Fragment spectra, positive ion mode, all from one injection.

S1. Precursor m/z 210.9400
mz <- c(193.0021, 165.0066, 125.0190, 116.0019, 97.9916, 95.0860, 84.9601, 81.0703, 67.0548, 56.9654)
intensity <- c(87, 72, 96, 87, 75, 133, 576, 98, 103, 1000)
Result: Unassigned. RT = 175 s

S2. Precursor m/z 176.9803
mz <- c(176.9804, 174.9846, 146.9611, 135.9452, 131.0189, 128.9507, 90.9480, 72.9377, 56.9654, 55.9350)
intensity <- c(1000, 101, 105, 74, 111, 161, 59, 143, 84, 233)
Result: Likely inorganic or metal-containing ion. (p = 0.80). RT = 190 s

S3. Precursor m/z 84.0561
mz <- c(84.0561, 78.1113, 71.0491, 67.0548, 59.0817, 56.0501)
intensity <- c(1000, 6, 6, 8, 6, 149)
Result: Low-mass fragments fit 67.0548 C5H7+, 56.0501 C3H6N+. RT = 169 s

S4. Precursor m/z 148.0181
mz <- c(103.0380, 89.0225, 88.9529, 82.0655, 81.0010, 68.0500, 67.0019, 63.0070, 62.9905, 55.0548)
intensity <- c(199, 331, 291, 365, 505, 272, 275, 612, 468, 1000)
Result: Low-mass fragments fit 68.0500 C4H6N+, 55.0548 C4H7+. RT = 190 s

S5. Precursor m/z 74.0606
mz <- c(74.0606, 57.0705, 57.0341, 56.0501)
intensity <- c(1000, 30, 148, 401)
assignment <- c("C3H8NO+ (precursor)", NA, "C3H5O+", "C3H6N+")
Result: Ion formula probably C3H8NO+. (p = 0.89). RT = 186 s.
Ranked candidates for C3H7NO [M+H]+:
- 2-aminoprop-2-en-1-ol, C=C(N)CO, p=0.15
- N-Methylacetamide, CNC(C)=O, p=0.11
- Propanamide, CCC(N)=O, p=0.09
- 3-aminoprop-2-en-1-ol, NC=CCO, p=0.08
- Aminoacetone, CC(=O)CN, p=0.07
- not listed, p=0.50

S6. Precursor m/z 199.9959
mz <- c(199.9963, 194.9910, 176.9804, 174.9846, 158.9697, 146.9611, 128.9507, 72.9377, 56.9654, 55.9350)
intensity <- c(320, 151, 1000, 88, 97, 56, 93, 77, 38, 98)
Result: Likely inorganic or metal-containing ion. (p = 0.80). RT = 175 s

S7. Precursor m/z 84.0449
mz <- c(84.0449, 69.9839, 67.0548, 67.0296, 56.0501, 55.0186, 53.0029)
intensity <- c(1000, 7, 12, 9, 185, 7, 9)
assignment <- c("C4H6NO+ (precursor)", NA, NA, NA, "C3H6N+", NA, "C3HO+")
Result: Ion formula probably C4H6NO+. (p = 0.83). RT = 172 s

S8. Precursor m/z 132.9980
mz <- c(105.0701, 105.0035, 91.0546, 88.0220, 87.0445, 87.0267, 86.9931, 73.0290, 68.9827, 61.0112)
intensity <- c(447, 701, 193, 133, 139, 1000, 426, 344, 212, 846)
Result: Losses from the precursor: CO to 105.0035, CH2O2 to 86.9931, CH2O2 + H2O to 68.9827. RT = 193 s

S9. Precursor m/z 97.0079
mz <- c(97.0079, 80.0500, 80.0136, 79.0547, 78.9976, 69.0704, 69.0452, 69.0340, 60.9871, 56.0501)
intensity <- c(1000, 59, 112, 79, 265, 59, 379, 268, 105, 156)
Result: Losses from the precursor: H2O to 78.9976, 2 H2O to 60.9871. RT = 189 s

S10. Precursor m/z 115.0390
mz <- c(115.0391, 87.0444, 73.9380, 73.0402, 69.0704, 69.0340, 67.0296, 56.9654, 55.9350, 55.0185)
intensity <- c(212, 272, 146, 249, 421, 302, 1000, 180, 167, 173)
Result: Ion C5H7O3+, likely [M+H]+ of C5H6O3; structure open. Some main peaks are unassigned, so the spectrum may be mixed. RT = 187 s

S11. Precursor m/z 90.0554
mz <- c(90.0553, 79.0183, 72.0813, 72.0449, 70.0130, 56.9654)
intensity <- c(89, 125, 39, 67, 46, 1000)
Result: Ion formula probably C3H8NO2+. Some main peaks are unassigned, so the spectrum may be mixed. RT = 178 s

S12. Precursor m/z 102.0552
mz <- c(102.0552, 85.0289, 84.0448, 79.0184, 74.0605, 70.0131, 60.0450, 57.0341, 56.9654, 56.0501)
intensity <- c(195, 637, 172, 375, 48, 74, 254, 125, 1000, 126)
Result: Ion formula probably C4H8NO2+. RT = 188 s

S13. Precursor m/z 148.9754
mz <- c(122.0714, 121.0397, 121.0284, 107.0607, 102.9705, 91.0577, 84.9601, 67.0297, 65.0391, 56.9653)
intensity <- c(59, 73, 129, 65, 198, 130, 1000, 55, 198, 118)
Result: Losses from the precursor: CH2O2 to 102.9705, CH2O2 + H2O to 84.9601. RT = 187 s

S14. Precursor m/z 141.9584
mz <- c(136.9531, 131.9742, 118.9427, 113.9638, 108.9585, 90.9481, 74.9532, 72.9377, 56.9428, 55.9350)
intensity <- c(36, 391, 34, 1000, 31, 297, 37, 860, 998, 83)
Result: Likely inorganic or metal-containing ion. (p = 0.80). RT = 189 s

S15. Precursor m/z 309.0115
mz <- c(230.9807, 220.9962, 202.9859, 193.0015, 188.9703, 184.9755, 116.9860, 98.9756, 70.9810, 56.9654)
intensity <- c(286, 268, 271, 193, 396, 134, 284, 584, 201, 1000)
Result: Likely inorganic or metal-containing ion. (p = 0.80). RT = 187 s

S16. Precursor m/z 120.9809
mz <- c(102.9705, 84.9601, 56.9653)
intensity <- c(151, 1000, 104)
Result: Likely inorganic or metal-containing ion. (p = 0.80). RT = 171 s

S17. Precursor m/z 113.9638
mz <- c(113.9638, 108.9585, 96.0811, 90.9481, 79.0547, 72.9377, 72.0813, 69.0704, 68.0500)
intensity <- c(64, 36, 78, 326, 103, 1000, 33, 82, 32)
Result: Reads as iron adduct ion (FeC2H4NO+). (p = 0.97). RT = 186 s

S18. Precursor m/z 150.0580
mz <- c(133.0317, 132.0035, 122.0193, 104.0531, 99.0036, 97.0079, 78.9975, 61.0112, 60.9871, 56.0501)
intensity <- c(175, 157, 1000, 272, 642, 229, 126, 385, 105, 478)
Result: The ion is C5H12NO2S+. Some main peaks are unassigned, so the spectrum may be mixed. RT = 187 s

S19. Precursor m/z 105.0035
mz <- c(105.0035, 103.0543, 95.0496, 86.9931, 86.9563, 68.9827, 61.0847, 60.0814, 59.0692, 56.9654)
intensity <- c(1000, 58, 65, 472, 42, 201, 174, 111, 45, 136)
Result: Reads as magnesium adduct ion (MgCH5O4+). This scan alone may not settle the call. (p = 0.90). RT = 173 s

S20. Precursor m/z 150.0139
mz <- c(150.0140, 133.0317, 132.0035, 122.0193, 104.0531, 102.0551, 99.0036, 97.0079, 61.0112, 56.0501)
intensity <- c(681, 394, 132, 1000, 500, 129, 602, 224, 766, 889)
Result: Losses from the precursor: H2O to 132.0035, CO to 122.0193. RT = 169 s

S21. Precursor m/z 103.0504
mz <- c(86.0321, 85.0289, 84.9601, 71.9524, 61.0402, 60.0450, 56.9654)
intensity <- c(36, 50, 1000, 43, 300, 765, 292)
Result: Losses from the precursor: C2H2O to 61.0402, HNCO to 60.0450. Low-mass fragments fit 60.0450 C2H6NO+. RT = 174 s

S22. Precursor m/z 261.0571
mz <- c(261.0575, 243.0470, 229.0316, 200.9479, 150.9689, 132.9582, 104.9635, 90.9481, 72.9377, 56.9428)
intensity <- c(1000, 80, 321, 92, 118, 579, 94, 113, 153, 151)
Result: Ion C8H14NaO8+, likely [M+Na]+ of C8H14O8; structure open. RT = 179 s

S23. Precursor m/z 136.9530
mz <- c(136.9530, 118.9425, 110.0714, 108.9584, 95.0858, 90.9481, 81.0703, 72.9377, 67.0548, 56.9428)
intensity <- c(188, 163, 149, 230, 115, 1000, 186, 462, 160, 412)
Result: Likely inorganic or metal-containing ion. (p = 0.80). RT = 182 s

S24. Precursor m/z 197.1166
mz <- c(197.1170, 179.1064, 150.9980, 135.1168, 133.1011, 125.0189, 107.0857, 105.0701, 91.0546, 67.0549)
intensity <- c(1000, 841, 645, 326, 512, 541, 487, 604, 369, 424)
assignment <- c("C11H17O3+ (precursor)", "C11H15O2+", NA, "C10H15+", "C10H13+", NA, "C8H11+", "C8H9+", "C7H7+", "C5H7+")
Result: Ion C11H17O3+, likely [M+H]+ of C11H16O3; structure open. (p = 0.88). RT = 184 s.
Ranked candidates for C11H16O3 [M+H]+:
- Loliolide, CC1(C)CC(O)CC2(C)OC(=O)C=C12, p=0.27
- 8-ethyl-9-hydroxy-4-oxatricyclo[5.2.1.02,6]decan-3-one, CCC1C(O)C2CC1C1COC(=O)C21, p=0.05
- 2-hydroxy-8-methyl-10-oxatricyclo[5.4.0.04,8]undecan-9-one, CC12C(=O)OCC3C(O)CC1CCC32, p=0.04
- 8-hydroxy-5,5-dimethyl-4-oxatricyclo[5.2.1.02,6]decan-3-one, CC1(C)OC(=O)C2C3CC(O)C(C3)C21, p=0.03
- not listed, p=0.61

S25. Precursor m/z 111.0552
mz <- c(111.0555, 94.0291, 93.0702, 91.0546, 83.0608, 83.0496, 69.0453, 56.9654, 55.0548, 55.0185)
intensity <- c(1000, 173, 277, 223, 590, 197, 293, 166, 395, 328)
assignment <- c("C5H7N2O+ (precursor)", "C5H4NO+", NA, NA, "C4H7N2+", NA, "C3H5N2+", NA, "C4H7+", "C3H3O+")
Result: Ion C5H7N2O+, likely [M+H]+ of C5H6N2O; structure open. (p = 0.80). RT = 193 s

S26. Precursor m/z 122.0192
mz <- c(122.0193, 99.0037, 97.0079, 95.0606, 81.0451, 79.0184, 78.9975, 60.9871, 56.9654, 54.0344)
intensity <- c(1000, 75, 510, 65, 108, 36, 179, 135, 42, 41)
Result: Not annotated. RT = 170 s

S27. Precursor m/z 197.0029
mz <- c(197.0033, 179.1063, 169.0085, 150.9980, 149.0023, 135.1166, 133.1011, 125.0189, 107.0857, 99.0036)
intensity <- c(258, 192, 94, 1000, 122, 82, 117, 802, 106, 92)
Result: Losses from the precursor: CH2O2 to 150.9980. Formula candidates: C5H10O4PS+ 0.12. RT = 169 s

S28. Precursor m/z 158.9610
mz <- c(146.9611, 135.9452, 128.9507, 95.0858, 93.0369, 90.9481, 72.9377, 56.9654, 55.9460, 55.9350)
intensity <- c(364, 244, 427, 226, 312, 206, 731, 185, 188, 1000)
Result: Likely inorganic or metal-containing ion. (p = 0.80). RT = 192 s

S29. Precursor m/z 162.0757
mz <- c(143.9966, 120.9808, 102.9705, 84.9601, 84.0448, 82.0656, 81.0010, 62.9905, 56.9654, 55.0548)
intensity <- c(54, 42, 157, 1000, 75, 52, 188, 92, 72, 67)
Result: The ion is C6H12NO4+. Some main peaks are unassigned, so the spectrum may be mixed. RT = 176 s

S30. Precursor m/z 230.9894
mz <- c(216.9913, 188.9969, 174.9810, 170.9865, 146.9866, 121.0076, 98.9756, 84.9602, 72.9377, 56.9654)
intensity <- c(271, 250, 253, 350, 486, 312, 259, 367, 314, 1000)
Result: Likely inorganic or metal-containing ion. (p = 0.80). RT = 172 s

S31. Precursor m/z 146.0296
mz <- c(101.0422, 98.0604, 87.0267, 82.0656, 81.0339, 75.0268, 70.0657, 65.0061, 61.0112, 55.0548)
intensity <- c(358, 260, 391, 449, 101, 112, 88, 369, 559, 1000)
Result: Low-mass fragments fit 55.0548 C4H7+. RT = 191 s

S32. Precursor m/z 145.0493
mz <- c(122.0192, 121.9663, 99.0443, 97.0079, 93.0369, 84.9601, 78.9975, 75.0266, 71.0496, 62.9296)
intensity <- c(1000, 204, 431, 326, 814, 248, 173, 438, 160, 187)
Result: The ion is C6H9O4+. Some main peaks are unassigned, so the spectrum may be mixed. RT = 191 s

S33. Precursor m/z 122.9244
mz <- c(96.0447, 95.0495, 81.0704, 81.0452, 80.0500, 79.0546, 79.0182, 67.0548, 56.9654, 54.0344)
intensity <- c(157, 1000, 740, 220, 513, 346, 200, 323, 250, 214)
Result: Unknown. RT = 173 s

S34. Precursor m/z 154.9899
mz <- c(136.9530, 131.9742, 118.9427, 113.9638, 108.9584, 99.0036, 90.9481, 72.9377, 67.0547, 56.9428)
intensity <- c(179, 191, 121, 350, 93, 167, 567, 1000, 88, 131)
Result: Reads as iron adduct ion (FeC4H7N2O+). (p = 0.97). RT = 185 s

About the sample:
Species: Arabidopsis thaliana
Mass spectrometer: Q Exactive
Study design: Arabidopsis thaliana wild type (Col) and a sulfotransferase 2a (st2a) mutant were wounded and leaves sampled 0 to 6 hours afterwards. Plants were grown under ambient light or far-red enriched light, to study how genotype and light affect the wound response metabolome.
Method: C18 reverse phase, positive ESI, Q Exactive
Extract: methanol-water (1:1)
Time: 1 h after wounding
Material: leaves
Setting: ambient light
Treatment: wounding
Genotype: wild type (Col)
Title: Athaliana WT mutant 0-6h positive mode
Accession: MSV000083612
